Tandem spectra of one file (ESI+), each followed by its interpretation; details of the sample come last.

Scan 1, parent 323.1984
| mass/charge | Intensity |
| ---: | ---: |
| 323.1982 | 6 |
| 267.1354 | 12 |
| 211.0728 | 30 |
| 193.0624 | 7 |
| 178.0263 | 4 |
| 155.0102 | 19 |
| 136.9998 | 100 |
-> [M+H]+ of C15H31O5P, probably butyl 3-dibutoxyphosphorylpropanoate, CCCCOC(=O)CCP(=O)(OCCCC)OCCCC. Likely class: Organic phosphonic acids and derivatives. Elutes at 384 s.
Peak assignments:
136.9998: C3H6O4P+
155.0102: C3H8O5P+
193.0624: C7H14O4P+
211.0728: C7H16O5P+
267.1354: C11H24O5P+ (C4H8 lost)
323.1982: C15H32O5P+ precursor
Ranked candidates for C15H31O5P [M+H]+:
butyl 3-dibutoxyphosphorylpropanoate, CCCCOC(=O)CCP(=O)(OCCCC)OCCCC (0.73)
something else (0.27)

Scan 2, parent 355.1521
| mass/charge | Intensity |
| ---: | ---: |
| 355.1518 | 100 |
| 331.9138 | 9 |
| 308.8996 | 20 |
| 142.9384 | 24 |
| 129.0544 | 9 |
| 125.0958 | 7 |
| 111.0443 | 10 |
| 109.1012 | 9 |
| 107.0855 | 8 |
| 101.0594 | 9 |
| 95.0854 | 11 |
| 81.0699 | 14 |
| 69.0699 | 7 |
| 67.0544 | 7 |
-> Best ion formula, uncertain: C19H24NaO5+. This ion alone may not settle the call. Elutes at 385 s.
Peak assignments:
67.0544: C5H7+
69.0699: C5H9+
81.0699: C6H9+
95.0854: C7H11+
101.0594: C5H9O2+
107.0855: C8H11+
109.1012: C8H13+
111.0443: C6H7O2+
125.0958: C8H13O+
129.0544: C6H9O3+
355.1518: C19H24NaO5+ precursor

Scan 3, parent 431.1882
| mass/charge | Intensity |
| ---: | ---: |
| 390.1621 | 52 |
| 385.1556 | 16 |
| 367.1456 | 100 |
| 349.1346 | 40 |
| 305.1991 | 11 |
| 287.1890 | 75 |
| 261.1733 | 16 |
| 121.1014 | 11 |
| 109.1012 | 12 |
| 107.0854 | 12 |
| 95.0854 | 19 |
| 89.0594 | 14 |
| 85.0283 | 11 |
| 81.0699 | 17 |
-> Small ions: 121.1014 C9H13+, 109.1012 C8H13+, 107.0854 C8H11+, 95.0854 C7H11+, 89.0594 C4H9O2+, 85.0283 C4H5O2+, 81.0699 C6H9+. Formula: undetermined. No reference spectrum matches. Elutes at 385 s.

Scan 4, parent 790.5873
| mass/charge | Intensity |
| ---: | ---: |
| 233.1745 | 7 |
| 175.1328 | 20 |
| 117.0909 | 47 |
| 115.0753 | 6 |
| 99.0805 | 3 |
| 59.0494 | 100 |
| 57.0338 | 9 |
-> [M+NH4]+ of C39H80O14, probably CC(O)COC(C)COC(C)COC(C)COC(C)COC(C)COC(C)COC(C)COC(C)COC(C)COC(C)COC(C)COC(C)CO. Likely class: Organooxygen compounds. Elutes at 385 s.
Peak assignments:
57.0338: C3H5O+
59.0494: C3H7O+
115.0753: C6H11O2+
117.0909: C6H13O2+
175.1328: C9H19O3+
233.1745: C12H25O4+
Ranked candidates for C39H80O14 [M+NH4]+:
CC(O)COC(C)COC(C)COC(C)COC(C)COC(C)COC(C)COC(C)COC(C)COC(C)COC(C)COC(C)COC(C)CO (0.77)
something else (0.23)

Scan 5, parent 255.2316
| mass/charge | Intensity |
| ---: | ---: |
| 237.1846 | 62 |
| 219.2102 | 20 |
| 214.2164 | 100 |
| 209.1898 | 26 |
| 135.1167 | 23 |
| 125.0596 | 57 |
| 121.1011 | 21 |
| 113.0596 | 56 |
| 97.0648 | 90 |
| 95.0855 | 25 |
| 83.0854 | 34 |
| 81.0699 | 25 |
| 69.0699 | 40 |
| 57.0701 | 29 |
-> The ion is C16H31O2+. Elutes at 385 s.
Peak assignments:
57.0701: C4H9+
69.0699: C5H9+
81.0699: C6H9+
83.0854: C6H11+
95.0855: C7H11+
97.0648: C6H9O+
113.0596: C6H9O2+
121.1011: C9H13+
135.1167: C10H15+
209.1898: C14H25O+ (C2H6O lost)
219.2102: C16H27+ (2 H2O lost)

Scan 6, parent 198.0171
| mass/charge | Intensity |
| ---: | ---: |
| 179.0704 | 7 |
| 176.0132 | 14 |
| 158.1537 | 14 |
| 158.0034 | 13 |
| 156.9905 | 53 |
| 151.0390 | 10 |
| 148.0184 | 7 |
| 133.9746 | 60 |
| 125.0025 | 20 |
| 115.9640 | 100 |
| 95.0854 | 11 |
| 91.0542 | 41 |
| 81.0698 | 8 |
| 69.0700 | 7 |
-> Formula: undetermined. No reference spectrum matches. Elutes at 386 s.

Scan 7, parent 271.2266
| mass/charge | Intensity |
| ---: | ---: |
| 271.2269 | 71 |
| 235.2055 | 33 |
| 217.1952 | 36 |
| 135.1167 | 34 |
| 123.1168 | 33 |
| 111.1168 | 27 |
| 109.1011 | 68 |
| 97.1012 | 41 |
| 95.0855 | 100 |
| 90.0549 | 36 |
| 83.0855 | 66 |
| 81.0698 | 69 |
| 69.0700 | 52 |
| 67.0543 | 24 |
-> Ion C16H31O3+, likely [M+H]+ of C16H30O3; structure open. Elutes at 386 s.
Peak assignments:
67.0543: C5H7+
69.0700: C5H9+
81.0698: C6H9+
83.0855: C6H11+
95.0855: C7H11+
97.1012: C7H13+
109.1011: C8H13+
111.1168: C8H15+
123.1168: C9H15+
135.1167: C10H15+
217.1952: C16H25+ (3 H2O lost)
235.2055: C16H27O+ (2 H2O lost)
271.2269: C16H31O3+ precursor

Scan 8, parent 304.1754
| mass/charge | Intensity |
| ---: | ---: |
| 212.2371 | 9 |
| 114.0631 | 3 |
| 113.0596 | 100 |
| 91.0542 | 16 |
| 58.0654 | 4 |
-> Tentatively C=C(C)C(=O)OCCOCCOCCOC(=O)C(=C)C or a related isomer (C14H22O6, [M+NH4]+). Likely class: Carboxylic acids and derivatives. Elutes at 388 s.
Peak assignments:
91.0542: C7H7+
113.0596: C6H9O2+
Ranked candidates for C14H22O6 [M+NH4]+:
C=C(C)C(=O)OCCOCCOCCOC(=O)C(=C)C (0.47)
something else (0.53)

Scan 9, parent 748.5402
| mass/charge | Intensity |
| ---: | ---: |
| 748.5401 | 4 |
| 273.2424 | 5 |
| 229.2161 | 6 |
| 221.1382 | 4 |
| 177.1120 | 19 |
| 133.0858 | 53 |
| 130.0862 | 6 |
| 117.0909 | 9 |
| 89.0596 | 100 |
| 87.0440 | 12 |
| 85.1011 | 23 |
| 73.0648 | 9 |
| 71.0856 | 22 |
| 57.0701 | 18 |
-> Tentatively CCCCCCCCCCOCCOCCOCCOCCOCCOCCOCCOCCOCCOCCOCCOCCOCCO or a related isomer (C36H74O14, [M+NH4]+). Likely class: Organooxygen compounds. Elutes at 389 s.
Peak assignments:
57.0701: C4H9+
71.0856: C5H11+
73.0648: C4H9O+
85.1011: C6H13+
87.0440: C4H7O2+
89.0596: C4H9O2+
117.0909: C6H13O2+
133.0858: C6H13O3+
177.1120: C8H17O4+
221.1382: C10H21O5+
229.2161: C14H29O2+
273.2424: C16H33O3+
748.5401: C36H78NO14+ precursor
Ranked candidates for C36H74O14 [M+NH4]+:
CCCCCCCCCCOCCOCCOCCOCCOCCOCCOCCOCCOCCOCCOCCOCCOCCO (0.60)
something else (0.40)

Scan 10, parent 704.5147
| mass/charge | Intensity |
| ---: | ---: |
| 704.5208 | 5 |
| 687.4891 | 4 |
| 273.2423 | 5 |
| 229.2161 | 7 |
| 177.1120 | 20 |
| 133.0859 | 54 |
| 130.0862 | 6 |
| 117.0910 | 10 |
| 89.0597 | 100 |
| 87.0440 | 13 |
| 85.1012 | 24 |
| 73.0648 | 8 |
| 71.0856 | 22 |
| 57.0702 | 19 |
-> Tentatively CCCCCCCCCCOCCOCCOCCOCCOCCOCCOCCOCCOCCOCCOCCOCCO or a related isomer (C34H70O13, [M+NH4]+). Likely class: Organooxygen compounds. Elutes at 389 s.
Peak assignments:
57.0702: C4H9+
71.0856: C5H11+
73.0648: C4H9O+
85.1012: C6H13+
87.0440: C4H7O2+
89.0597: C4H9O2+
117.0910: C6H13O2+
133.0859: C6H13O3+
177.1120: C8H17O4+
229.2161: C14H29O2+
273.2423: C16H33O3+
687.4891: C34H71O13+ (NH3 lost)
704.5208: C34H74NO13+ precursor
Ranked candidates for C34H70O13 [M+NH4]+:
CCCCCCCCCCOCCOCCOCCOCCOCCOCCOCCOCCOCCOCCOCCOCCO (0.53)
something else (0.47)

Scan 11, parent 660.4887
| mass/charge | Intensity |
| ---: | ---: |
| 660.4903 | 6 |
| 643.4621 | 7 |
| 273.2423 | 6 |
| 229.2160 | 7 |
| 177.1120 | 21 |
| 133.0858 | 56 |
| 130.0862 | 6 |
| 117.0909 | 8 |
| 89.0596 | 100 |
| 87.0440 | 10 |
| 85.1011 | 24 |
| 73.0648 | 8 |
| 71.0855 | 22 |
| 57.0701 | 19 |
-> Tentatively CCCCCCCCCCOCCOCCOCCOCCOCCOCCOCCOCCOCCOCCOCCO or a related isomer (C32H66O12, [M+NH4]+). Likely class: Organooxygen compounds. Elutes at 389 s.
Peak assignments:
57.0701: C4H9+
71.0855: C5H11+
73.0648: C4H9O+
85.1011: C6H13+
87.0440: C4H7O2+
89.0596: C4H9O2+
117.0909: C6H13O2+
133.0858: C6H13O3+
177.1120: C8H17O4+
229.2160: C14H29O2+
273.2423: C16H33O3+
643.4621: C32H67O12+ (NH3 lost)
660.4903: C32H70NO12+ precursor
Ranked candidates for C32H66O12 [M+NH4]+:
CCCCCCCCCCOCCOCCOCCOCCOCCOCCOCCOCCOCCOCCOCCO (0.60)
something else (0.40)

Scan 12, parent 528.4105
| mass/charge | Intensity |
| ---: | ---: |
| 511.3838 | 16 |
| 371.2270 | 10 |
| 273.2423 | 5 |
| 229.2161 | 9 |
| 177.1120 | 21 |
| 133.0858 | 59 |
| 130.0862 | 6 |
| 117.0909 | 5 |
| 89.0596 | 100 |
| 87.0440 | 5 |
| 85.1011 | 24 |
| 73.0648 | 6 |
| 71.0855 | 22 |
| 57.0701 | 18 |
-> [M+NH4]+ of C26H54O9; probably CCCCCCCCCCOCCOCCOCCOCCOCCOCCOCCOCCO or a near isomer. Likely class: Organooxygen compounds. Elutes at 390 s.
Peak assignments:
57.0701: C4H9+
71.0855: C5H11+
73.0648: C4H9O+
85.1011: C6H13+
87.0440: C4H7O2+
89.0596: C4H9O2+
117.0909: C6H13O2+
133.0858: C6H13O3+
177.1120: C8H17O4+
229.2161: C14H29O2+
273.2423: C16H33O3+
371.2270: C16H35O9+
511.3838: C26H55O9+ (NH3 lost)
Ranked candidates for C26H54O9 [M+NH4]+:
CCCCCCCCCCOCCOCCOCCOCCOCCOCCOCCOCCO (0.71)
something else (0.29)

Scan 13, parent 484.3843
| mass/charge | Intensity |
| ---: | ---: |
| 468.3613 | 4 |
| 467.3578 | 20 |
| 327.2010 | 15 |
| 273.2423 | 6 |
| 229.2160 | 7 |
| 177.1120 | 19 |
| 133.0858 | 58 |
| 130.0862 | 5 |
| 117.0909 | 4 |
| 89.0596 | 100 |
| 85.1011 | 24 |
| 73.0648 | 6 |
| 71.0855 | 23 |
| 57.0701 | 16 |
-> Tentatively CCCCCCCCCCOCCOCCOCCOCCOCCOCCOCCO or a related isomer (C24H50O8, [M+NH4]+). Likely class: Organooxygen compounds. Elutes at 390 s.
Peak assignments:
57.0701: C4H9+
71.0855: C5H11+
73.0648: C4H9O+
85.1011: C6H13+
89.0596: C4H9O2+
117.0909: C6H13O2+
133.0858: C6H13O3+
177.1120: C8H17O4+
229.2160: C14H29O2+
327.2010: C14H31O8+
467.3578: C24H51O8+ (NH3 lost)
Ranked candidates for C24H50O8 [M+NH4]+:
CCCCCCCCCCOCCOCCOCCOCCOCCOCCOCCO (0.68)
something else (0.32)

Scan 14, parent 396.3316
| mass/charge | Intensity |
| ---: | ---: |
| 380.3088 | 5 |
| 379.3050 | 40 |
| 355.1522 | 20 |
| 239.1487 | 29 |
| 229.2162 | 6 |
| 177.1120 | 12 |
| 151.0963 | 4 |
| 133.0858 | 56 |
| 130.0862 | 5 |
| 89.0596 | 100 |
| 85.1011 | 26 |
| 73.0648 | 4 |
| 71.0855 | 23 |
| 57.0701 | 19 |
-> Tentatively 2-[2-[2-[2-(2-decoxyethoxy)ethoxy]ethoxy]ethoxy]ethanol, CCCCCCCCCCOCCOCCOCCOCCOCCO or a related isomer (C20H42O6, [M+NH4]+). Likely class: Organooxygen compounds. Elutes at 390 s.
Peak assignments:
57.0701: C4H9+
71.0855: C5H11+
85.1011: C6H13+
89.0596: C4H9O2+
133.0858: C6H13O3+
151.0963: C6H15O4+
177.1120: C8H17O4+
239.1487: C10H23O6+
379.3050: C20H43O6+ (NH3 lost)
Ranked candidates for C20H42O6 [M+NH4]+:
2-[2-[2-[2-(2-decoxyethoxy)ethoxy]ethoxy]ethoxy]ethanol, CCCCCCCCCCOCCOCCOCCOCCOCCO (0.52)
CCCCC(C)CCCCOCCOCCOCCOCCOCCO (0.06)
CCCCCCC(C)CCOCCOCCOCCOCCOCCO (0.05)
CC(C)CCCCCCCOCCOCCOCCOCCOCCO (0.04)
CCCCCC(C)CCCOCCOCCOCCOCCOCCO (0.04)
something else (0.29)

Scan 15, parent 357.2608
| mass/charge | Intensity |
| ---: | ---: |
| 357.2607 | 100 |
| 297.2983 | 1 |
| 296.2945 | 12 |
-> Best ion formula, uncertain: C18H38NaO5+. This scan alone may not settle the call. Elutes at 391 s.

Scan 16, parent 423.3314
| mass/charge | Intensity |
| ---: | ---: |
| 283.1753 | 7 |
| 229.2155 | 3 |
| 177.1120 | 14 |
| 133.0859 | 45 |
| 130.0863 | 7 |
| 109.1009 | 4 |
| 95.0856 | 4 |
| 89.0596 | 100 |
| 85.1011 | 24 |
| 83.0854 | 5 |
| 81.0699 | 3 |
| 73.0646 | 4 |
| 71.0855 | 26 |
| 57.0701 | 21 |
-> Tentatively CCCCCCCCCCOCCOCCOCCOCCOCCOCCO or a related isomer (C22H46O7, [M+H]+). Likely class: Organooxygen compounds. Elutes at 393 s.
Peak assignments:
57.0701: C4H9+
71.0855: C5H11+
73.0646: C4H9O+
83.0854: C6H11+
85.1011: C6H13+
89.0596: C4H9O2+
133.0859: C6H13O3+
177.1120: C8H17O4+
283.1753: C12H27O7+
Ranked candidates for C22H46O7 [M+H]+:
CCCCCCCCCCOCCOCCOCCOCCOCCOCCO (0.58)
something else (0.42)

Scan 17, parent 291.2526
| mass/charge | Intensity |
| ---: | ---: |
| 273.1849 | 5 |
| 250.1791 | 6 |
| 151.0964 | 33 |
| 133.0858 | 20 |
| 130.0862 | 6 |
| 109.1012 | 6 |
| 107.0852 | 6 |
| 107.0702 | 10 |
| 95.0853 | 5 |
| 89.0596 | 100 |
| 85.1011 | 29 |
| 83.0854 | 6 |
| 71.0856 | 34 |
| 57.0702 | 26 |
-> Tentatively 2-[2-(2-decoxyethoxy)ethoxy]ethanol, CCCCCCCCCCOCCOCCOCCO or a related isomer (C16H34O4, [M+H]+). Likely class: Organooxygen compounds. Elutes at 394 s.
Peak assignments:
57.0702: C4H9+
71.0856: C5H11+
83.0854: C6H11+
85.1011: C6H13+
95.0853: C7H11+
107.0702: C4H11O3+
107.0852: C8H11+
109.1012: C8H13+
151.0964: C6H15O4+
Ranked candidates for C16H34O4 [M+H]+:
2-[2-(2-decoxyethoxy)ethoxy]ethanol, CCCCCCCCCCOCCOCCOCCO (0.70)
something else (0.30)

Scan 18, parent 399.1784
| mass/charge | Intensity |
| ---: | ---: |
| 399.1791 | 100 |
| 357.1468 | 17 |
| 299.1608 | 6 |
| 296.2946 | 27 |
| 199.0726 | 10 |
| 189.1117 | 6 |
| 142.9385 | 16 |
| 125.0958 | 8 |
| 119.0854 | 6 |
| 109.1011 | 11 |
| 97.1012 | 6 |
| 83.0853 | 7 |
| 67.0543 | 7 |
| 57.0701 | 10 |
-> Small ions: 125.0958 C8H13O+, 119.0854 C9H11+, 109.1011 C8H13+, 97.1012 C7H13+, 83.0853 C6H11+, 67.0543 C5H7+, 57.0701 C4H9+. Formula: undetermined. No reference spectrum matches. Elutes at 395 s.

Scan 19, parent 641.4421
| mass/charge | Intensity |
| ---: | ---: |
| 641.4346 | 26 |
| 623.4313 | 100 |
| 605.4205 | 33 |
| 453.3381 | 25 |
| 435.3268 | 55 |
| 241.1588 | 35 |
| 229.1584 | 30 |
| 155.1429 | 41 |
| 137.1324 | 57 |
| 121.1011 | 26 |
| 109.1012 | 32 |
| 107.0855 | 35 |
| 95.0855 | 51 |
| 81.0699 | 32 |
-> Best ion formula, uncertain: C39H61O7+. This ion alone may not settle the call. Elutes at 395 s.
Peak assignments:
81.0699: C6H9+
95.0855: C7H11+
107.0855: C8H11+
109.1012: C8H13+
121.1011: C9H13+
137.1324: C10H17+
155.1429: C10H19O+
229.1584: C16H21O+
241.1588: C17H21O+
435.3268: C30H43O2+
605.4205: C39H57O5+ (2 H2O lost)
623.4313: C39H59O6+ (H2O lost)
641.4346: C39H61O7+ precursor

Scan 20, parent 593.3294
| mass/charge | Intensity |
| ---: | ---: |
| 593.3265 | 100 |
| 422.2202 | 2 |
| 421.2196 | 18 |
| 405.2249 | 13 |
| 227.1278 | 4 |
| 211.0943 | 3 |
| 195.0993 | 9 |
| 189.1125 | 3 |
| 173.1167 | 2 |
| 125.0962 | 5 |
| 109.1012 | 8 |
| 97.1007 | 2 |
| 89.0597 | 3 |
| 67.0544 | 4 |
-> Best ion formula, uncertain: C30H50NaO10+. Elutes at 396 s.
Peak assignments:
67.0544: C5H7+
89.0597: C4H9O2+
97.1007: C7H13+
109.1012: C8H13+
125.0962: C8H13O+
173.1167: C9H17O3+
189.1125: C9H17O4+
195.0993: C9H16NaO3+
211.0943: C9H16NaO4+
227.1278: C12H19O4+
405.2249: C21H34NaO6+
421.2196: C21H34NaO7+
593.3265: C30H50NaO10+ precursor

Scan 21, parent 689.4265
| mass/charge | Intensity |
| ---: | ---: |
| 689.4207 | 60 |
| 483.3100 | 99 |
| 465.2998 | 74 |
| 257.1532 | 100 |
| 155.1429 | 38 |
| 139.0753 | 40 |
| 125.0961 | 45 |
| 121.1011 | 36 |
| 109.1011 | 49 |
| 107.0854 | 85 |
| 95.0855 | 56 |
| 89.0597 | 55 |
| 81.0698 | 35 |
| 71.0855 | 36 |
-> Ranked ion formulas (unconfirmed): C39H61O10+ 0.66. The first would be C39H60O10 as [M+H]+. Assuming C39H61O10+: assigned ions: 483.3100 C30H43O5+, 465.2998 C30H41O4+, 257.1532 C17H21O2+, 155.1429 C10H19O+, 139.0753 C8H11O2+, 125.0961 C8H13O+, 121.1011 C9H13+, 109.1011 C8H13+, 107.0854 C8H11+, 95.0855 C7H11+, 81.0698 C6H9+, 71.0855 C5H11+. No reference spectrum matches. Elutes at 396 s.

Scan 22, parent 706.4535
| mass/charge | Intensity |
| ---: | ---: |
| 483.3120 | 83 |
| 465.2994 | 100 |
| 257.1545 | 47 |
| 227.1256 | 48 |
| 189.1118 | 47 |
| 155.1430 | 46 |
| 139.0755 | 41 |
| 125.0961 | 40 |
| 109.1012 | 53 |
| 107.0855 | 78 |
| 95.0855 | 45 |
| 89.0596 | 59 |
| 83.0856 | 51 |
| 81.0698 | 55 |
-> Small ions: 155.1430 C10H19O+, 139.0755 C8H11O2+, 125.0961 C8H13O+, 109.1012 C8H13+, 107.0855 C8H11+, 95.0855 C7H11+, 89.0596 C4H9O2+, 83.0856 C6H11+, 81.0698 C6H9+. Formula: undetermined. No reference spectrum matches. Elutes at 397 s.

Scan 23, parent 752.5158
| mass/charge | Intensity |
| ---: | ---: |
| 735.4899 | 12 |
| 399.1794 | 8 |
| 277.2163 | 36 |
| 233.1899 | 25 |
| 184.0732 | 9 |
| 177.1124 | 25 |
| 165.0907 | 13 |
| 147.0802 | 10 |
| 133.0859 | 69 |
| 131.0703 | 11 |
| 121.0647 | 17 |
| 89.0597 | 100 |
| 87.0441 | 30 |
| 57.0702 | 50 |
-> [M+NH4]+ of C38H70O13, probably CC(C)(C)CC(C)(C)c1ccc(OCCOCCOCCOCCOCCOCCOCCOCCOCCOCCOCCOCCO)cc1. Likely class: Benzene and substituted derivatives. Elutes at 398 s.
Peak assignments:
57.0702: C4H9+ (piece *C(C)(C)C)
87.0441: C4H7O2+
89.0597: C4H9O2+ (piece *CCOCCO)
121.0647: C8H9O+
131.0703: C6H11O3+
133.0859: C6H13O3+ (piece *CCOCCOCCO)
147.0802: C10H11O+
165.0907: C10H13O2+
177.1124: C8H17O4+ (piece *CCOCCOCCOCCO)
233.1899: C16H25O+ (piece *CCOc1ccc(C(C)(C)CC(C)(C)C)cc1)
277.2163: C18H29O2+ (piece *CCOCCOc1ccc(C(C)(C)CC(C)(C)C)cc1)
399.1794: C23H27O6+
735.4899: C38H71O13+ (NH3 lost)
Ranked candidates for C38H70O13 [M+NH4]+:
CC(C)(C)CC(C)(C)c1ccc(OCCOCCOCCOCCOCCOCCOCCOCCOCCOCCOCCOCCO)cc1 (0.73)
CCCCCCCCc1ccc(OCCOCCOCCOCCOCCOCCOCCOCCOCCOCCOCCOCCO)cc1 (0.04)
something else (0.23)

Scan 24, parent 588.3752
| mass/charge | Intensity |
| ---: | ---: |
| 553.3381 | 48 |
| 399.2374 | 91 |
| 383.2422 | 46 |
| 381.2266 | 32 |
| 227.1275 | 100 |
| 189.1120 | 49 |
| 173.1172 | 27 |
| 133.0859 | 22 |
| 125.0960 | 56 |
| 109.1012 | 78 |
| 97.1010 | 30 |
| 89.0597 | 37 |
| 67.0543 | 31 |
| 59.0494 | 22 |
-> Best ion formula, uncertain: C30H54NO10+. Elutes at 398 s.
Peak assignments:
59.0494: C3H7O+
67.0543: C5H7+
89.0597: C4H9O2+
97.1010: C7H13+
109.1012: C8H13+
125.0960: C8H13O+
133.0859: C6H13O3+
173.1172: C9H17O3+
189.1120: C9H17O4+
227.1275: C12H19O4+
381.2266: C21H33O6+
383.2422: C21H35O6+
399.2374: C21H35O7+
553.3381: C30H49O9+ (H2O + NH3 lost)

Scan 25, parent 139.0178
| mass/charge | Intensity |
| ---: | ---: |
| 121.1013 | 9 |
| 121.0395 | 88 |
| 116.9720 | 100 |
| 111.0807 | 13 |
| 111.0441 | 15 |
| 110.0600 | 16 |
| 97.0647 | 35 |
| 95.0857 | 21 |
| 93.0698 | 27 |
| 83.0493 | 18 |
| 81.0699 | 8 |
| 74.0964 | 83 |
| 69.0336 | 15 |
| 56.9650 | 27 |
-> Formula: undetermined. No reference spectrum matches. Elutes at 398 s.

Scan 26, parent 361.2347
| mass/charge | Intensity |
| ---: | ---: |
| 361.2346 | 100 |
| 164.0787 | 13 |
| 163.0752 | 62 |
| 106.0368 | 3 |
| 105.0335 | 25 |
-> Best ion formula, uncertain: C20H34NaO4+. Elutes at 400 s.
Peak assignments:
105.0335: C7H5O+
163.0752: C10H11O2+
361.2346: C20H34NaO4+ precursor

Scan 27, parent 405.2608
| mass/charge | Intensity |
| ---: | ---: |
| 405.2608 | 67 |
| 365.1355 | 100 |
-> The ion is C22H38NaO5+. This ion alone may not settle the call. Some main peaks are unassigned, so the spectrum may be mixed. Elutes at 400 s.

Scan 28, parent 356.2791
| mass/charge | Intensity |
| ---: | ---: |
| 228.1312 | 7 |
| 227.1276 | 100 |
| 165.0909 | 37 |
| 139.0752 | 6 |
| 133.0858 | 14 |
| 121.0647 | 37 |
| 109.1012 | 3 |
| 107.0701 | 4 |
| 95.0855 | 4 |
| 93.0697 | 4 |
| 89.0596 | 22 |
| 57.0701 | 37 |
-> [M+NH4]+ of C20H34O4, probably CC(C)(C)CC(C)(C)c1ccc(OCCOCCOCCO)cc1. Likely class: Benzene and substituted derivatives. Elutes at 400 s.
Peak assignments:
57.0701: C4H9+ (piece *C(C)(C)C)
121.0647: C8H9O+
139.0752: C8H11O2+
165.0909: C10H13O2+
227.1276: C12H19O4+ (piece *c1ccc(OCCOCCOCCO)cc1)
Ranked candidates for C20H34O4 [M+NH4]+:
CC(C)(C)CC(C)(C)c1ccc(OCCOCCOCCO)cc1 (0.72)
something else (0.28)

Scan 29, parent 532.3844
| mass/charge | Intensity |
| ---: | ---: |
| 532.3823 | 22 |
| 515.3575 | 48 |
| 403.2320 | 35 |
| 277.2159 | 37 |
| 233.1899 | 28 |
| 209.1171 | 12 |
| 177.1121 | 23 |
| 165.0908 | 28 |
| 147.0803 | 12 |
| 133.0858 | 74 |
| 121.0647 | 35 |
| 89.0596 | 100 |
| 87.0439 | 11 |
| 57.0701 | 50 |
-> [M+NH4]+ of C28H50O8, probably CC(C)(C)CC(C)(C)c1ccc(OCCOCCOCCOCCOCCOCCOCCO)cc1. Likely class: Benzene and substituted derivatives. Elutes at 401 s.
Peak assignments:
57.0701: C4H9+ (piece *C(C)(C)C)
87.0439: C4H7O2+
121.0647: C8H9O+
147.0803: C10H11O+
165.0908: C10H13O2+
209.1171: C12H17O3+
233.1899: C16H25O+ (piece *CCOc1ccc(C(C)(C)CC(C)(C)C)cc1)
277.2159: C18H29O2+ (piece *CCOCCOc1ccc(C(C)(C)CC(C)(C)C)cc1)
403.2320: C20H35O8+ (piece *c1ccc(OCCOCCOCCOCCOCCOCCOCCO)cc1)
515.3575: C28H51O8+ (NH3 lost)
532.3823: C28H54NO8+ precursor
Ranked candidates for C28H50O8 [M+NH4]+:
CC(C)(C)CC(C)(C)c1ccc(OCCOCCOCCOCCOCCOCCOCCO)cc1 (0.74)
something else (0.26)

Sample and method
Source given for the study: built environment
Acquired on: Q Exactive
This injection: setting: research building; surface location: stair_handrail; method: C18 positive ESI Q Exactive Plus; material: wood surface swab; extract: 50% ethanol
Title: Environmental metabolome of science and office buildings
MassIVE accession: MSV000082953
